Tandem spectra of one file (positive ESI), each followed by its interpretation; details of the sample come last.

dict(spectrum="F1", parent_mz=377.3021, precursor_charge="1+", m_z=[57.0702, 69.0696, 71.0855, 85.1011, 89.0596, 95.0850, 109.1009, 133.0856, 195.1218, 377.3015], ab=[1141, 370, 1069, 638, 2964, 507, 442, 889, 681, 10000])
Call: Ion formula probably C22H42NaO3+. Another ion of the same compound would help confirm this. RT = 481 s.
Peaks: m/z 377.3015 precursor | m/z 109.1009 C8H13+ | m/z 95.0850 C7H11+ | m/z 85.1011 C6H13+ | m/z 71.0855 C5H11+ | m/z 69.0696 C5H9+ | m/z 57.0702 C4H9+

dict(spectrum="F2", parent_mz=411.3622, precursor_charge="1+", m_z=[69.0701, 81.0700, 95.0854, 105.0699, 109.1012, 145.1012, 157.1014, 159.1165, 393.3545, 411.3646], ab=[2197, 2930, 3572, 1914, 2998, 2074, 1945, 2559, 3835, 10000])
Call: Small ions: 159.1165 C12H15+, 157.1014 C12H13+, 145.1012 C11H13+, 109.1012 C8H13+, 105.0699 C8H9+, 95.0854 C7H11+, 81.0700 C6H9+, 69.0701 C5H9+. No formula scored well. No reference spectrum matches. RT = 487 s

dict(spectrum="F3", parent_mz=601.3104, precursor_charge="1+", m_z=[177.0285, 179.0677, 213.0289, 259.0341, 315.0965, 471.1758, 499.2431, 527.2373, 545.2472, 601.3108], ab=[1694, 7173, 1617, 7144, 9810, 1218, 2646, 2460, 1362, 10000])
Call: C28H51NaO10P+; most likely C28H51O10P as [M+Na]+. No structure assigned. RT = 483 s.
Peaks: m/z 601.3108 precursor | m/z 545.2472 C24H43NaO10P+ (C4H8 lost) | m/z 527.2373 C24H41NaO9P+ (C4H10O lost) | m/z 499.2431 C23H41NaO8P+ | m/z 471.1758 C20H33NaO9P+ | m/z 315.0965 C12H21NaO6P+ | m/z 259.0341 C8H13NaO6P+ | m/z 213.0289 C7H11NaO4P+ | m/z 179.0677 C8H12NaO3+ | m/z 177.0285 C4H11NaO4P+

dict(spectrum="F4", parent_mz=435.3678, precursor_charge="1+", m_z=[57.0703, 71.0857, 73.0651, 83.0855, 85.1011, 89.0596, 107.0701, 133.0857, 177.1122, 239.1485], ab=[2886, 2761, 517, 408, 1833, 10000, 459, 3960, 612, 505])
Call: [M+H]+ of C24H50O6; a weak lead is CCCCCCCCCCCCCCOCCOCCOCCOCCOCCO or something close to it. Class: Organooxygen compounds. RT = 477 s.
Peaks: m/z 239.1485 C10H23O6+ | m/z 107.0701 C4H11O3+ | m/z 85.1011 C6H13+ | m/z 83.0855 C6H11+ | m/z 73.0651 C4H9O+ | m/z 71.0857 C5H11+ | m/z 57.0703 C4H9+
Structure candidates for C24H50O6 [M+H]+, most likely first: CCCCCCCCCCCCCCOCCOCCOCCOCCOCCO: 0.54 | something else: 0.46

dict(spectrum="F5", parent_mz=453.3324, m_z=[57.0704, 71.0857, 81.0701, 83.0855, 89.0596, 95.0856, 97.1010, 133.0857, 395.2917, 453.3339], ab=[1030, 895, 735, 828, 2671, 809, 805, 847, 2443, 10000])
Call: Ion formula probably C28H46NaO3+. RT = 480 s.
Peaks: m/z 453.3339 precursor | m/z 395.2917 C25H40NaO2+ (C3H6O lost) | m/z 97.1010 C7H13+ | m/z 95.0856 C7H11+ | m/z 83.0855 C6H11+ | m/z 81.0701 C6H9+ | m/z 71.0857 C5H11+ | m/z 57.0704 C4H9+

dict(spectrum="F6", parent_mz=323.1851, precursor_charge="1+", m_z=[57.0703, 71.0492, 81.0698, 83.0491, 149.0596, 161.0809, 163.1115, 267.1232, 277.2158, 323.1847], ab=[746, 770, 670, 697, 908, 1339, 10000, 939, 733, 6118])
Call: Ion formula probably C18H27O5+. RT = 479 s.
Peaks: m/z 323.1847 precursor | m/z 267.1232 C14H19O5+ (C4H8 lost) | m/z 163.1115 C11H15O+ | m/z 161.0809 C7H13O4+ | m/z 149.0596 C9H9O2+ | m/z 83.0491 C5H7O+ | m/z 81.0698 C6H9+ | m/z 71.0492 C4H7O+ | m/z 57.0703 C4H9+
Structure candidates for C18H26O5 [M+H]+, most likely first: CC(C)(C)c1cc(CCC(=O)OCC2(CO)COC2)ccc1O (in silico): 0.14 | something else: 0.86

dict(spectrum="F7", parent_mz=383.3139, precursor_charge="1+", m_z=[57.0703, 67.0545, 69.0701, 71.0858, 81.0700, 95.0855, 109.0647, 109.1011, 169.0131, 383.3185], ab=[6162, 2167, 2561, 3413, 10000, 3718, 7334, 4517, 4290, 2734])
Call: Ion formula probably C23H43O4+. RT = 487 s.
Peaks: m/z 383.3185 precursor | m/z 109.1011 C8H13+ | m/z 109.0647 C7H9O+ | m/z 95.0855 C7H11+ | m/z 81.0700 C6H9+ | m/z 71.0858 C5H11+ | m/z 69.0701 C5H9+ | m/z 67.0545 C5H7+ | m/z 57.0703 C4H9+

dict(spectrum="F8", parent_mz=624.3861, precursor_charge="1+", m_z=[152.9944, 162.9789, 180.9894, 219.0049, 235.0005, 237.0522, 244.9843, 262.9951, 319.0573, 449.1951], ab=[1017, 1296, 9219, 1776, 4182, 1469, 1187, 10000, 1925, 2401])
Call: Ion formula probably C30H59NO10P+. RT = 485 s.
Peaks: m/z 319.0573 C12H16O8P+ | m/z 262.9951 C8H8O8P+ | m/z 244.9843 C8H6O7P+ | m/z 237.0522 C8H14O6P+ | m/z 235.0005 C7H8O7P+ | m/z 219.0049 C7H8O6P+ | m/z 180.9894 C4H6O6P+ | m/z 162.9789 C4H4O5P+ | m/z 152.9944 C3H6O5P+

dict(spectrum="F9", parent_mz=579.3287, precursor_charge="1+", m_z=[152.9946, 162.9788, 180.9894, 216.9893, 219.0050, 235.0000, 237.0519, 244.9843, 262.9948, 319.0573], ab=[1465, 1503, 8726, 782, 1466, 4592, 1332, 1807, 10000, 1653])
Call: Ion formula probably C28H52O10P+. RT = 483 s.
Peaks: m/z 262.9948 C8H8O8P+ | m/z 244.9843 C8H6O7P+ | m/z 237.0519 C8H14O6P+ | m/z 235.0000 C7H8O7P+ | m/z 219.0050 C7H8O6P+ | m/z 216.9893 C7H6O6P+ | m/z 180.9894 C4H6O6P+ | m/z 162.9788 C4H4O5P+ | m/z 152.9946 C3H6O5P+

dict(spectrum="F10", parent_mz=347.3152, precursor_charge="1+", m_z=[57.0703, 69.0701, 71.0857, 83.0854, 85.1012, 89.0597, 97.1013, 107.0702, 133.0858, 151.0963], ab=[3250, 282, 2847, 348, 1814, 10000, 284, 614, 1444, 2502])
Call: [M+H]+ of C20H42O4; probably 2-[2-(2-tetradecoxyethoxy)ethoxy]ethanol, CCCCCCCCCCCCCCOCCOCCOCCO or a near isomer. Class: Organooxygen compounds. RT = 479 s.
Peaks: m/z 151.0963 C6H15O4+ | m/z 107.0702 C4H11O3+ | m/z 85.1012 C6H13+ | m/z 71.0857 C5H11+ | m/z 57.0703 C4H9+
Structure candidates for C20H42O4 [M+H]+, most likely first: 2-[2-(2-tetradecoxyethoxy)ethoxy]ethanol, CCCCCCCCCCCCCCOCCOCCOCCO: 0.71 | something else: 0.29

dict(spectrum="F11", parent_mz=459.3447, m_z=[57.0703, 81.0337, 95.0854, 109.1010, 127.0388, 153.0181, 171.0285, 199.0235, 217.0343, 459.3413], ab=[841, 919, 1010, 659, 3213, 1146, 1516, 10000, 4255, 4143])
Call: Ion formula probably C29H47O4+. This scan alone may not settle the call. Much of the strong signal is not assigned to this ion. RT = 482 s

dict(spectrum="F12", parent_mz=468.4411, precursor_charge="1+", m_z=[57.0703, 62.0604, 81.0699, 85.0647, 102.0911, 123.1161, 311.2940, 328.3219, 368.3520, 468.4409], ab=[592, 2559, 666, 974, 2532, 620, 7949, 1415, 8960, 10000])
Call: [M+H]+ of C29H57NO3; probably CCCCCCCCCCCCCCCCCC(=O)OCCN1C(C)(C)CC(O)CC1(C)C or a near isomer. Class: Fatty Acyls. RT = 486 s.
Peaks: m/z 468.4409 precursor | m/z 368.3520 C23H46NO2+ | m/z 328.3219 C20H42NO2+ | m/z 311.2940 C20H39O2+ | m/z 123.1161 C9H15+ | m/z 102.0911 C5H12NO+ | m/z 85.0647 C5H9O+ | m/z 81.0699 C6H9+ | m/z 62.0604 C2H8NO+ | m/z 57.0703 C4H9+
Structure candidates for C29H57NO3 [M+H]+, most likely first: CCCCCCCCCCCCCCCCCC(=O)OCCN1C(C)(C)CC(O)CC1(C)C: 0.71 | something else: 0.29

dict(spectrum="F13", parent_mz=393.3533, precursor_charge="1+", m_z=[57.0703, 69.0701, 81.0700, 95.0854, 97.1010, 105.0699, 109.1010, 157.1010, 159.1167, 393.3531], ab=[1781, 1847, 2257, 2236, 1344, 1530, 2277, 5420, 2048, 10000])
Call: Small ions: 159.1167 C12H15+, 157.1010 C12H13+, 109.1010 C8H13+, 105.0699 C8H9+, 97.1010 C7H13+, 95.0854 C7H11+, 81.0700 C6H9+, 69.0701 C5H9+, 57.0703 C4H9+. No formula scored well. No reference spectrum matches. RT = 488 s

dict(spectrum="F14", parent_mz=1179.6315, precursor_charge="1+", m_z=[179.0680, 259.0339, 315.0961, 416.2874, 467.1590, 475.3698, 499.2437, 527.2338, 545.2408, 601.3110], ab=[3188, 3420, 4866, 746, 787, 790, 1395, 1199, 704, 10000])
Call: C56H102NaO20P2+; most likely C28H51O10P as [2M+Na]+. No structure assigned. Another ion of the same compound would help confirm this. RT = 486 s.
Peaks: m/z 315.0961 C12H21NaO6P+ | m/z 259.0339 C8H13NaO6P+ | m/z 179.0680 C8H12NaO3+

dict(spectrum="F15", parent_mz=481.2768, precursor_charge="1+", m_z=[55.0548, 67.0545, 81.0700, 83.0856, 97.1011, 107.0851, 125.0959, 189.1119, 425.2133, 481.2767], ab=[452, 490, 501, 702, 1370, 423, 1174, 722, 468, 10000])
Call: C24H42NaO8+; most likely C24H42O8 as [M+Na]+. No structure assigned. Class: Carboxylic acids and derivatives. Another ion of the same compound would help confirm this. RT = 485 s.
Peaks: m/z 481.2767 precursor | m/z 425.2133 C20H34NaO8+ (C4H8 lost) | m/z 189.1119 C9H17O4+ | m/z 125.0959 C8H13O+ | m/z 107.0851 C8H11+ | m/z 97.1011 C7H13+ | m/z 83.0856 C6H11+ | m/z 81.0700 C6H9+ | m/z 67.0545 C5H7+ | m/z 55.0548 C4H7+

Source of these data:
Source given for the study: environmental samples
Acquired on: Q Exactive
Study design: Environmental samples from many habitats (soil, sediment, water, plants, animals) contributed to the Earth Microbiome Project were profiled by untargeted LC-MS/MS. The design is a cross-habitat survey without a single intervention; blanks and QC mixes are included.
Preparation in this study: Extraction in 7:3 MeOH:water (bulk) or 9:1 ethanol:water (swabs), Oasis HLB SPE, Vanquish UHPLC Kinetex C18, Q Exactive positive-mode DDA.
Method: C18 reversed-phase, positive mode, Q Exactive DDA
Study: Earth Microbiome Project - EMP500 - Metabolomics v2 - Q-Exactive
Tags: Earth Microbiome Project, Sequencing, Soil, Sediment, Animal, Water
